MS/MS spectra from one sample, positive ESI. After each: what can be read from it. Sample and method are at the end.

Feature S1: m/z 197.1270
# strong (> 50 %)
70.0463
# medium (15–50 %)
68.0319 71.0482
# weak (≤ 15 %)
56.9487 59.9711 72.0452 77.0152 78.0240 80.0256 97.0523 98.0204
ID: Ion formula probably C10H17N2O2+. This scan alone may not settle the call. Much of the strong signal is not assigned to this ion. Eluted at 1.1 min.

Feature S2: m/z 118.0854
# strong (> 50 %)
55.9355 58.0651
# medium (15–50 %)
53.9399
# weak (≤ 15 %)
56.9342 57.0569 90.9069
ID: Ion formula probably C5H12NO2+. Much of the strong signal is not assigned to this ion. Eluted at 0.5 min.

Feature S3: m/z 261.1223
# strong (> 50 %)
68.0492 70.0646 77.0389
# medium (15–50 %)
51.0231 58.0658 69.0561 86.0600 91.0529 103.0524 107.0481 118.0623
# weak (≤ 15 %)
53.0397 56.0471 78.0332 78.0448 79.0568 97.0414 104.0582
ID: [M+H]+ of C14H16N2O3; a weak lead is cyclo(tyrosyl-prolyl), O=C1NC(Cc2ccc(O)cc2)C(=O)N2CCCC12 or something close to it. Likely class: Carboxylic acids and derivatives. Eluted at 1.0 min.
Possible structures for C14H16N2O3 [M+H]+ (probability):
- cyclo(tyrosyl-prolyl), O=C1NC(Cc2ccc(O)cc2)C(=O)N2CCCC12 (0.62)
- O=C1C2CCCN2C(=O)C(Cc2ccccc2)N1O (in silico) (0.03)
- something else (0.35)
Assigned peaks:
- 51.0231 C4H3+
- 53.0397 C4H5+
- 58.0658 C3H8N+
- 68.0492 C4H6N+
- 70.0646 C4H8N+
- 77.0389 C6H5+
- 78.0332 C5H4N+
- 86.0600 C4H8NO+
- 91.0529 C7H7+
- 103.0524 C8H7+
- 107.0481 C7H7O+

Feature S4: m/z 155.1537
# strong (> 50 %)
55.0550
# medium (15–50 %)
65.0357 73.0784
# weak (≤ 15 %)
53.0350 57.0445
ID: Likely formula C9H18N2 ([M+H]+, ion C9H19N2+). Eluted at 1.0 min.
Assigned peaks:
- 55.0550 C4H7+
- 57.0445 C2H5N2+

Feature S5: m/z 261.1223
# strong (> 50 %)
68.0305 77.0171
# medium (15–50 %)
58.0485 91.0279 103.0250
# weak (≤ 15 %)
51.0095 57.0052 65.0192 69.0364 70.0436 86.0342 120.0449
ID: The ion is C14H17N2O3+. This scan alone may not settle the call. Much of the strong signal is not assigned to this ion. Eluted at 1.1 min.

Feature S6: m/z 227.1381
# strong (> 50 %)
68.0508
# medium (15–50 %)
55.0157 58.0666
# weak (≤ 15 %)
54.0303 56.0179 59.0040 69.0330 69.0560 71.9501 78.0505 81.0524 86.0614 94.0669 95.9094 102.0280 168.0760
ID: [M+H]+ of C11H18N2O3; a weak lead is cyclo(L-Leu-L-4-Hyp), CC(C)CC1NC(=O)C2CC(O)CN2C1=O or something close to it. Likely class: Carboxylic acids and derivatives. This scan alone may not settle the call. Eluted at 0.9 min.
Possible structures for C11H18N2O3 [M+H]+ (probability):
- cyclo(L-Leu-L-4-Hyp), CC(C)CC1NC(=O)C2CC(O)CN2C1=O (0.21)
- CC(C)CC1NC(=O)C2C(O)CCN2C1=O (0.05)
- CCC(C)C1NC(=O)C2CC(O)CN2C1=O (0.04)
- CCC(C)C1NC(=O)C2C(O)CCN2C1=O (0.04)
- something else (0.66)
Assigned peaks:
- 58.0666 C3H8N+
- 68.0508 C4H6N+
- 69.0330 C4H5O+
- 86.0614 C4H8NO+

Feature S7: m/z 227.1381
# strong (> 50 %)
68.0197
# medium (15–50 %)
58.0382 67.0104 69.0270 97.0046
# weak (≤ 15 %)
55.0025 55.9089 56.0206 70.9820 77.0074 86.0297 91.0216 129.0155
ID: The ion is C11H19N2O3+. This scan alone may not settle the call. Much of the strong signal is not assigned to this ion. Eluted at 1.1 min.

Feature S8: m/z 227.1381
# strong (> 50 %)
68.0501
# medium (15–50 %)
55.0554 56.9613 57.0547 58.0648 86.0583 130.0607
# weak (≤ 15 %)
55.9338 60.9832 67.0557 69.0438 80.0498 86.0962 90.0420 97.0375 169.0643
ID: [M+H]+ of C11H18N2O3; a weak lead is cyclo(L-Leu-L-4-Hyp), CC(C)CC1NC(=O)C2CC(O)CN2C1=O or something close to it. Likely class: Carboxylic acids and derivatives. This scan alone may not settle the call. Eluted at 1.0 min.
Possible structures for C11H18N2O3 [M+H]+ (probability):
- cyclo(L-Leu-L-4-Hyp), CC(C)CC1NC(=O)C2CC(O)CN2C1=O (0.21)
- CC(C)CC1NC(=O)C2C(O)CCN2C1=O (0.05)
- CCC(C)C1NC(=O)C2CC(O)CN2C1=O (0.04)
- CCC(C)C1NC(=O)C2C(O)CCN2C1=O (0.04)
- something else (0.66)
Assigned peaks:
- 55.0554 C4H7+
- 58.0648 C3H8N+
- 68.0501 C4H6N+
- 69.0438 C3H5N2+
- 80.0498 C5H6N+
- 86.0583 C4H8NO+
- 86.0962 C5H12N+

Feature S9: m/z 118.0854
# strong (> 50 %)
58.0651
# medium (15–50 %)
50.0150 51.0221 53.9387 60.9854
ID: Ion formula probably C5H12NO2+. Eluted at 0.9 min.
Assigned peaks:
- 51.0221 C4H3+
- 58.0651 C3H8N+

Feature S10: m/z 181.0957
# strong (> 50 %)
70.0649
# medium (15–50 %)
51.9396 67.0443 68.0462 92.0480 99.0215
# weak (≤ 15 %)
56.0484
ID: The ion is C9H13N2O2+. This scan alone may not settle the call. Eluted at 0.6 min.
Assigned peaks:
- 56.0484 C3H6N+
- 70.0649 C4H8N+
- 92.0480 C6H6N+

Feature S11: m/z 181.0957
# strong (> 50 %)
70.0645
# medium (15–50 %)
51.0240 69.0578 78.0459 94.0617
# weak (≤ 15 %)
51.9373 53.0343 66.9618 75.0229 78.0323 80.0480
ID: The ion is C9H13N2O2+. This scan alone may not settle the call. Eluted at 0.6 min.
Assigned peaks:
- 51.0240 C4H3+
- 70.0645 C4H8N+
- 78.0323 C5H4N+

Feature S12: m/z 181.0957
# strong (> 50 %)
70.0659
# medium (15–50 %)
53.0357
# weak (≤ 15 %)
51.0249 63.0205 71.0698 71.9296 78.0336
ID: The ion is C9H13N2O2+. This scan alone may not settle the call. Eluted at 0.6 min.
Assigned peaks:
- 70.0659 C4H8N+
- 78.0336 C5H4N+

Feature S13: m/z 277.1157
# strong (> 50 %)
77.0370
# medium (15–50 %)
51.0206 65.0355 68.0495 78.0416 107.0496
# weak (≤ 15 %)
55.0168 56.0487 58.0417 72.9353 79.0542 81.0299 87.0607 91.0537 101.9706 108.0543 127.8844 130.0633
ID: [M+H]+ of C14H16N2O4; a weak lead is cyclo(3-Hydroxy-Pro-Tyr), O=C1NC(Cc2ccc(O)cc2)C(=O)N2CC(O)CC12 or something close to it. Likely class: Carboxylic acids and derivatives. Eluted at 0.8 min.
Possible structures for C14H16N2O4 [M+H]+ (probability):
- cyclo(3-Hydroxy-Pro-Tyr), O=C1NC(Cc2ccc(O)cc2)C(=O)N2CC(O)CC12 (0.60)
- something else (0.40)
Assigned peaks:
- 55.0168 C3H3O+
- 56.0487 C3H6N+
- 68.0495 C4H6N+
- 77.0370 C6H5+
- 79.0542 C6H7+
- 91.0537 C7H7+
- 107.0496 C7H7O+
- 130.0633 C9H8N+

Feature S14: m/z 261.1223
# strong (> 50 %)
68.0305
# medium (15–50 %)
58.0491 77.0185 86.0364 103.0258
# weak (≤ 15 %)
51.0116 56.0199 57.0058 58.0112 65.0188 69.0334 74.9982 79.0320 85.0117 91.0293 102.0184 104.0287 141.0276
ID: The ion is C14H17N2O3+. This scan alone may not settle the call. Much of the strong signal is not assigned to this ion. Eluted at 1.1 min.

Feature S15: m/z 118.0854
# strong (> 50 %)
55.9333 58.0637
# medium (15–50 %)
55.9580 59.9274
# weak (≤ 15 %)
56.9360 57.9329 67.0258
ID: The ion is C5H12NO2+. Much of the strong signal is not assigned to this ion. Eluted at 0.5 min.

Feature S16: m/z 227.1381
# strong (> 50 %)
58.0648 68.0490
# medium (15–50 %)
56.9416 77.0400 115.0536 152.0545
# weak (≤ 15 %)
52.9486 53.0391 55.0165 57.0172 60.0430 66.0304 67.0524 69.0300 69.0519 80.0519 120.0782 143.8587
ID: Likely formula C11H18N2O3 ([M+H]+, ion C11H19N2O3+). Eluted at 1.0 min.
Assigned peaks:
- 53.0391 C4H5+
- 55.0165 C3H3O+
- 58.0648 C3H8N+
- 60.0430 C2H6NO+
- 67.0524 C5H7+
- 68.0490 C4H6N+
- 77.0400 C6H5+
- 115.0536 C9H7+

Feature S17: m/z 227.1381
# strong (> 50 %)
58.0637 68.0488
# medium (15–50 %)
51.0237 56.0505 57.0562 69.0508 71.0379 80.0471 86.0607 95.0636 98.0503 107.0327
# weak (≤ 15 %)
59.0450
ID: [M+H]+ of C11H18N2O3; a weak lead is cyclo(L-Leu-L-4-Hyp), CC(C)CC1NC(=O)C2CC(O)CN2C1=O or something close to it. Likely class: Carboxylic acids and derivatives. Eluted at 1.0 min.
Possible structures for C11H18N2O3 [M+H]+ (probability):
- cyclo(L-Leu-L-4-Hyp), CC(C)CC1NC(=O)C2CC(O)CN2C1=O (0.22)
- CC(C)CC1NC(=O)C2C(O)CCN2C1=O (0.06)
- CCC(C)C1NC(=O)C2CC(O)CN2C1=O (0.04)
- CCC(C)C1NC(=O)C2C(O)CCN2C1=O (0.04)
- something else (0.64)
Assigned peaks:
- 51.0237 C4H3+
- 56.0505 C3H6N+
- 58.0637 C3H8N+
- 68.0488 C4H6N+
- 86.0607 C4H8NO+

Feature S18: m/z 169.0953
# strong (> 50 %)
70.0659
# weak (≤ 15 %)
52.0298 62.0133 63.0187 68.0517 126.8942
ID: Likely formula C8H12N2O2 ([M+H]+, ion C8H13N2O2+). This scan alone may not settle the call. Eluted at 0.7 min.
Assigned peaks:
- 70.0659 C4H8N+

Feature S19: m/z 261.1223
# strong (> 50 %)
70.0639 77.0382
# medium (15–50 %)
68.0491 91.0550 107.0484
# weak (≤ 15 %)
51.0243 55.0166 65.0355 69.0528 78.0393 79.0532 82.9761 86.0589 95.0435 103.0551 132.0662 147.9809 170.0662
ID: [M+H]+ of C14H16N2O3; a weak lead is cyclo(tyrosyl-prolyl), O=C1NC(Cc2ccc(O)cc2)C(=O)N2CCCC12 or something close to it. Likely class: Carboxylic acids and derivatives. Eluted at 1.0 min.
Possible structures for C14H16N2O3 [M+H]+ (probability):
- cyclo(tyrosyl-prolyl), O=C1NC(Cc2ccc(O)cc2)C(=O)N2CCCC12 (0.63)
- O=C1C2CCCN2C(=O)C(Cc2ccccc2)N1O (in silico) (0.03)
- something else (0.34)
Assigned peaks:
- 51.0243 C4H3+
- 55.0166 C3H3O+
- 68.0491 C4H6N+
- 70.0639 C4H8N+
- 77.0382 C6H5+
- 79.0532 C6H7+
- 86.0589 C4H8NO+
- 91.0550 C7H7+
- 103.0551 C8H7+
- 107.0484 C7H7O+
- 132.0662 C5H10NO3+

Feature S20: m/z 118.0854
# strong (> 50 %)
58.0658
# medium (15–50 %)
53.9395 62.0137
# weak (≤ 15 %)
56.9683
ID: Ion formula probably C5H12NO2+. Eluted at 0.9 min.
Assigned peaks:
- 58.0658 C3H8N+

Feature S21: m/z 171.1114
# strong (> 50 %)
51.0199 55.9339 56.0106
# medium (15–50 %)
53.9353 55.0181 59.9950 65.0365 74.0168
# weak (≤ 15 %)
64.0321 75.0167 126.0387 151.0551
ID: Ion formula probably C8H15N2O2+. This scan alone may not settle the call. Much of the strong signal is not assigned to this ion. Eluted at 0.9 min.

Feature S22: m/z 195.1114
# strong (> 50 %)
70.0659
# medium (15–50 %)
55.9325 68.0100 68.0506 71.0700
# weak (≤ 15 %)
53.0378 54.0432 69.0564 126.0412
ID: Likely O=C1C2CCCN2C(=O)C2CCCN12 or a close isomer (C10H14N2O2, [M+H]+). Eluted at 0.9 min.
Possible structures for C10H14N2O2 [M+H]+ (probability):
- O=C1C2CCCN2C(=O)C2CCCN12 (0.72)
- C=CCC1NC(=O)C2CCCN2C1=O (0.05)
- something else (0.23)
Assigned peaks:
- 53.0378 C4H5+
- 68.0506 C4H6N+
- 70.0659 C4H8N+

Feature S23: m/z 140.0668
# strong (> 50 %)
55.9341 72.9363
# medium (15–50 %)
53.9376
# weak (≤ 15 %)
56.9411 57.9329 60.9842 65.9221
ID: Ion formula probably C5H11NNaO2+. Another ion of the same compound would help confirm this. Much of the strong signal is not assigned to this ion. Eluted at 0.5 min.

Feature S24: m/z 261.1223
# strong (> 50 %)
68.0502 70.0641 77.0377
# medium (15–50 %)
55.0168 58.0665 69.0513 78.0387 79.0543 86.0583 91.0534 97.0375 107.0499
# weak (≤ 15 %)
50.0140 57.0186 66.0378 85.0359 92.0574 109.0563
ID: [M+H]+ of C14H16N2O3; a weak lead is cyclo(tyrosyl-prolyl), O=C1NC(Cc2ccc(O)cc2)C(=O)N2CCCC12 or something close to it. Likely class: Carboxylic acids and derivatives. Eluted at 1.0 min.
Possible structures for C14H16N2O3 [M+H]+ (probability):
- cyclo(tyrosyl-prolyl), O=C1NC(Cc2ccc(O)cc2)C(=O)N2CCCC12 (0.63)
- O=C1C2CCCN2C(=O)C(Cc2ccccc2)N1O (in silico) (0.03)
- something else (0.34)
Assigned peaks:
- 55.0168 C3H3O+
- 58.0665 C3H8N+
- 68.0502 C4H6N+
- 70.0641 C4H8N+
- 77.0377 C6H5+
- 79.0543 C6H7+
- 86.0583 C4H8NO+
- 91.0534 C7H7+
- 107.0499 C7H7O+

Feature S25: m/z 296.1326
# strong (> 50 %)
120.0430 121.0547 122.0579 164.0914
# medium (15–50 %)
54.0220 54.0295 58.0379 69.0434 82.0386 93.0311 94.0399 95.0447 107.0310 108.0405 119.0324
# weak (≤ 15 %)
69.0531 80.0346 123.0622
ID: [M+H]+ of C12H17N5O4, probably N6,N6-Dimethyladenosine, CN(C)c1ncnc2c1ncn2C1OC(CO)C(O)C1O. Eluted at 0.8 min.
Possible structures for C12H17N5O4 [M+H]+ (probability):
- N6,N6-Dimethyladenosine, CN(C)c1ncnc2c1ncn2C1OC(CO)C(O)C1O (0.74)
- something else (0.26)
Assigned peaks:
- 69.0434 C3H5N2+
- 80.0346 CH6NO3+
- 82.0386 C3H4N3+
- 94.0399 C4H4N3+
- 119.0324 C4H7O4+
- 120.0430 C7H6NO+

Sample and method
Species: Antarctic bacteria
MS platform: Agilent QTOF
Study design: Antarctic bacterial strains were grown in several culture media and exposed to elicitors (sodium nitroprusside, lipopolysaccharide, coculture) to activate silent secondary metabolite production. Ethyl acetate extracts were profiled by LC-QTOF-MS/MS and molecular networking, with uninoculated media as controls.
This injection: medium: CGA
Project: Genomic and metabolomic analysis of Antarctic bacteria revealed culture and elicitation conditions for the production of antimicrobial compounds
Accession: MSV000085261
